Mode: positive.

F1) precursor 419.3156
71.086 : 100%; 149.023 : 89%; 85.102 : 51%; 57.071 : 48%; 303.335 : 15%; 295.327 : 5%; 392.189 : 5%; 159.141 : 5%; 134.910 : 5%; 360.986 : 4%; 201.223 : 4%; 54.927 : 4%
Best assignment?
Formula candidates: C26H43O4+ (score 0.90, explains 64%). The first would be C26H42O4 as [M+H]+. If C26H43O4+: peaks explained: 149.023 C8H5O3+, 85.102 C6H13+, 71.086 C5H11+, 57.071 C4H9+. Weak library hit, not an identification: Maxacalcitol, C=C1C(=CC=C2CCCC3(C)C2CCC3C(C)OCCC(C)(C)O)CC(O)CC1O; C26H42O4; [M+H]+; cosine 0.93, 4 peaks. It comes off at 14.1 min.

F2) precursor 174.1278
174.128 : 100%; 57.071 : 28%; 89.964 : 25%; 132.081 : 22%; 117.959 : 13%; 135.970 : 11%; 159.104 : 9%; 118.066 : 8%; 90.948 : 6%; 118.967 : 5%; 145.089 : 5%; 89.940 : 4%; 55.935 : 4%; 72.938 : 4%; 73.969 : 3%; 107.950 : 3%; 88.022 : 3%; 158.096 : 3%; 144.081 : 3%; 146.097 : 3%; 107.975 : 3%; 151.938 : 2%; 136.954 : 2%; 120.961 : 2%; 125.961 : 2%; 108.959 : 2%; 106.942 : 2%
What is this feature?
C12H16N+; most likely C12H15N as [M+H]+. No structure assigned. It comes off at 15.9 min.

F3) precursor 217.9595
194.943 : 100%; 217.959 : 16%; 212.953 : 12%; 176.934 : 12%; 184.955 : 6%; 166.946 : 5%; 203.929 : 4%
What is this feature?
Reads as inorganic or metal-containing ion. It comes off at 15.8 min.

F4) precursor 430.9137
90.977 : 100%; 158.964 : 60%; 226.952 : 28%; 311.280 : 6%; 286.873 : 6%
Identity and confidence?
Likely salt cluster ion: C6H6O12Na7+. It comes off at 15.2 min.

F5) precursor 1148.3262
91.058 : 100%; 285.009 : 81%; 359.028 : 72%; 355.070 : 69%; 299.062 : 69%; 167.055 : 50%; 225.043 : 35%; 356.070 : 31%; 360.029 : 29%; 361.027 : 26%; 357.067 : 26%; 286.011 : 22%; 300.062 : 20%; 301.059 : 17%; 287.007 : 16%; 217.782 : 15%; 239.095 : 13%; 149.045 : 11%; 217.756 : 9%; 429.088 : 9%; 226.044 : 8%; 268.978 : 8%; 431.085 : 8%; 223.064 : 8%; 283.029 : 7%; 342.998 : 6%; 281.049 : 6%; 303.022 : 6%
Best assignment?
Reads as siloxane background ion. It comes off at 14.1 min.

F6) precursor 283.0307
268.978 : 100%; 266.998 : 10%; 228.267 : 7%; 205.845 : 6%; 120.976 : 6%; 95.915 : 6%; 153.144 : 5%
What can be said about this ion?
Reads as inorganic or metal-containing ion. It comes off at 15.3 min.

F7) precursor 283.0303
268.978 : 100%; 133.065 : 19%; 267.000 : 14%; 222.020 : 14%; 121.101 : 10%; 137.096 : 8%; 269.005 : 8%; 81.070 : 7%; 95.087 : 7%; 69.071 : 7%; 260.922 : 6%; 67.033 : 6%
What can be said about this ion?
Reads as inorganic or metal-containing ion. A better scan would help confirm this. It comes off at 14.7 min.

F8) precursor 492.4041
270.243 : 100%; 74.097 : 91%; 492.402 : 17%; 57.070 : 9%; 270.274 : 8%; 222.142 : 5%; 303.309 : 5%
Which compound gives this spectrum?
C28H55NNaO4+; most likely C28H55NO4 as [M+Na]+. No structure assigned. This ion alone may not settle the call. It comes off at 14.3 min.
Assigned peaks: 57.070: C4H9+; 74.097: C4H12N+; 270.243: C16H32NO2+; 492.402: C28H55NNaO4+ precursor

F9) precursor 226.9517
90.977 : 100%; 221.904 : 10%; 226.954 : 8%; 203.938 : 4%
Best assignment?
Reads as inorganic or metal-containing ion. It comes off at 15.6 min.

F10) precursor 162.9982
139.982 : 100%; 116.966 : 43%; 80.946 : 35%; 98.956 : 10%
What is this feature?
Reads as inorganic or metal-containing ion. It comes off at 15.8 min.

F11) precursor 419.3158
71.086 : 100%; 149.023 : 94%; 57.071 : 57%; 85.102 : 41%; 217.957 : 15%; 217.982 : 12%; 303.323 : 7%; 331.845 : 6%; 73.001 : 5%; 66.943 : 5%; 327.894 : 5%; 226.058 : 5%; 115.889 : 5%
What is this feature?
Formula candidates: C26H43O4+ (score 0.89, explains 59%). The first would be C26H42O4 as [M+H]+. If C26H43O4+: main product ions: 149.023 C8H5O3+, 85.102 C6H13+, 71.086 C5H11+, 57.071 C4H9+. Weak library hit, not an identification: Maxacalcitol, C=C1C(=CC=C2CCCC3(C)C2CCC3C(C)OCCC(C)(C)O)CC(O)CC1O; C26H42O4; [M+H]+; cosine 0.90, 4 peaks. It comes off at 15.5 min.

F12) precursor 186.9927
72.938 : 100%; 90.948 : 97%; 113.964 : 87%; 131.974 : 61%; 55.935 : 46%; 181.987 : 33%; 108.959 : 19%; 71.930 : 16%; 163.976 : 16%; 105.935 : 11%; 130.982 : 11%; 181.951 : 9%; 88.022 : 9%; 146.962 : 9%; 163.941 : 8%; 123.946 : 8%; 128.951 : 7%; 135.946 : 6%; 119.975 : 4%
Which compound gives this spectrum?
Reads as inorganic or metal-containing ion. It comes off at 15.8 min.

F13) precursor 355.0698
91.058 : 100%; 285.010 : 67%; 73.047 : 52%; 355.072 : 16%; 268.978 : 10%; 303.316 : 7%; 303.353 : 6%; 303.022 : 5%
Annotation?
Reads as siloxane background ion. It comes off at 14.3 min.

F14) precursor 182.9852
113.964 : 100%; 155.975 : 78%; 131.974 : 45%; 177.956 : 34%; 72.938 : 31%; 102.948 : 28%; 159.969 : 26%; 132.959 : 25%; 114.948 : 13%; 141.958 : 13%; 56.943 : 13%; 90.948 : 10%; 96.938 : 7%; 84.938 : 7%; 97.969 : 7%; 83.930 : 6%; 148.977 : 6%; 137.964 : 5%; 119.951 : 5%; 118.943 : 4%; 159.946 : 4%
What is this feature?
Reads as inorganic or metal-containing ion. It comes off at 15.8 min.

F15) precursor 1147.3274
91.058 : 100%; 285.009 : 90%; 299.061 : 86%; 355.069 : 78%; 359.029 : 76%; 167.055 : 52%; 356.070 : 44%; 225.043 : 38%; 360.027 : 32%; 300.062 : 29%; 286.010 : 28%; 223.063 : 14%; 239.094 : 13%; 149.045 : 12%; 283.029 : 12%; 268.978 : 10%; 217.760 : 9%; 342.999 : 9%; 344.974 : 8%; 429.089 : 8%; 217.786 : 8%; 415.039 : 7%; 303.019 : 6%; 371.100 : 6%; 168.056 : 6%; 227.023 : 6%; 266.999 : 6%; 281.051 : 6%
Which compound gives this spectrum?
Reads as siloxane background ion. It comes off at 14.2 min.

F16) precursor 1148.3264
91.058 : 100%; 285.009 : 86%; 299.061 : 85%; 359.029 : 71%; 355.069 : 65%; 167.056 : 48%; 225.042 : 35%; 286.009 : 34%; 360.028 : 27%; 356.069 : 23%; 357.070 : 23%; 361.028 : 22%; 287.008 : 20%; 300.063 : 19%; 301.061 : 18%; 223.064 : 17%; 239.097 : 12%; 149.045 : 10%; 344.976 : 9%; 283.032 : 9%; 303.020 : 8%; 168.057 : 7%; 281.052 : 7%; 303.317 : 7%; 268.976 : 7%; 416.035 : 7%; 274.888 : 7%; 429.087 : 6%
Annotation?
Reads as siloxane background ion. It comes off at 14.5 min.

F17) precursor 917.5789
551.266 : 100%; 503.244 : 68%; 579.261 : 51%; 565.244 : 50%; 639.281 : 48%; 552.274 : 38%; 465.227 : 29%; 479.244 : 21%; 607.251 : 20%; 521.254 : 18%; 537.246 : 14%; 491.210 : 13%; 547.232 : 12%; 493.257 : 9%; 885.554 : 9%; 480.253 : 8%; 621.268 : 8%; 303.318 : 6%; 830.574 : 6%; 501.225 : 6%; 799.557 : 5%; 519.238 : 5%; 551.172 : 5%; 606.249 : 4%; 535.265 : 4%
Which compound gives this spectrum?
Ion formula probably C56H77N4O7+. It comes off at 14.6 min.
Possible structures for C56H76N4O7 [M+H]+ (probability): C=Cc1c(C)c2cc3nc(c4c5nc(cc6[nH]c(cc1[nH]2)c(C)c6CC)C(C)=C5C(=O)OC4(OC)C(=O)OC)C(CCC(=O)OCC=C(C)CCCC(C)CCCC(C)CCCC(C)C)C3C: 27%; C=Cc1c2[nH]c(c1C)C=C1N=C(C(=C(O)C(=O)OC)C3=NC(=CC4=NC(=C2)C(C)=C4CC)C(C)=C3C(=O)OC)C(CCC(=O)OCC=C(C)CCCC(C)CCCC(C)CCCC(C)C)C1C: 4%; something else: 69%
Assigned peaks: 465.227: C28H33O6+; 519.238: C31H35O7+; 521.254: C31H37O7+; 547.232: C30H33N3O7+•; 551.266: C33H35N4O4+; 552.274: C30H38N3O7+; 579.261: C34H35N4O5+; 639.281: C36H39N4O7+; 799.557: C52H71N4O3+ (C4H6O4 lost); 830.574: C55H76NO5+ (CHN3O2 lost); 885.554: C55H73N4O6+ (CH4O lost)

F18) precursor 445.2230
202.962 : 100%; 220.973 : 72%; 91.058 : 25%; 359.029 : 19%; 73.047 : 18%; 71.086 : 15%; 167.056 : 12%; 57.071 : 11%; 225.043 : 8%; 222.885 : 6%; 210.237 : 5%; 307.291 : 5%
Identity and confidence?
C20H38NaO7S+; most likely C20H38O7S as [M+Na]+. No structure assigned. Class: Fatty Acyls. It comes off at 15.2 min.
Possible structures for C20H38O7S [M+Na]+ (probability): Docusate, CCCCC(CC)COC(=O)CC(C(=O)OCC(CC)CCCC)S(=O)(=O)O: 30%; CCC(C)CCC(C)OC(=O)CC(C(=O)OC(C)CCC(C)CC)S(=O)(=O)O: 7%; 1,4-di(octan-3-yloxy)-1,4-dioxobutane-2-sulfonic acid, CCCCCC(CC)OC(=O)CC(C(=O)OC(CC)CCCCC)S(=O)(=O)O: 6%; CCCCC(CC)COC(=O)C(CC(=O)O)S(=O)(=O)OCC(CC)CCCC: 4%; CCCCCC(C)(C)OC(=O)CC(C(=O)OC(C)(C)CCCCC)S(=O)(=O)O: 4%; something else: 49%
Assigned peaks: 57.071: C4H9+; 71.086: C5H11+; 91.058: C4H11S+; 167.056: C5H11O6+; 202.962: C4H4NaO6S+; 220.973: C4H6NaO7S+; 225.043: C7H13O6S+

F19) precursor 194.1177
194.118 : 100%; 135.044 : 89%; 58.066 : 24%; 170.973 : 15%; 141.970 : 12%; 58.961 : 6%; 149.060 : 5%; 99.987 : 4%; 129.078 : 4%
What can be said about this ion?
[M]+ of C11H16NO2; best candidate, uncertain: (4-carboxyphenyl)methyl-trimethylazanium, C[N+](C)(C)Cc1ccc(C(=O)O)cc1. It comes off at 15.5 min.
Possible structures for C11H16NO2 [M]+ (probability): (4-carboxyphenyl)methyl-trimethylazanium, C[N+](C)(C)Cc1ccc(C(=O)O)cc1: 55%; (3-carboxyphenyl)methyl-trimethylazanium, C[N+](C)(C)Cc1cccc(C(=O)O)c1: 6%; something else: 39%
Assigned peaks: 58.066: C3H8N+ (C8H8O2 lost); 135.044: C8H7O2+ (C3H9N lost); 149.060: C9H9O2+ (C2H7N lost); 194.118: C11H16NO2+ precursor

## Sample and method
Organism: Synechocystis sp. PCC 6803 substr. GT-T
Acquired on: Q Exactive HF
Study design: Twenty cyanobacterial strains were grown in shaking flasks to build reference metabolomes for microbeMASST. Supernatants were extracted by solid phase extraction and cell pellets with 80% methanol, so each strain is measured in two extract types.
This injection: extract: 80% methanol; setting: shaking flask culture; material: cell pellet
Dataset: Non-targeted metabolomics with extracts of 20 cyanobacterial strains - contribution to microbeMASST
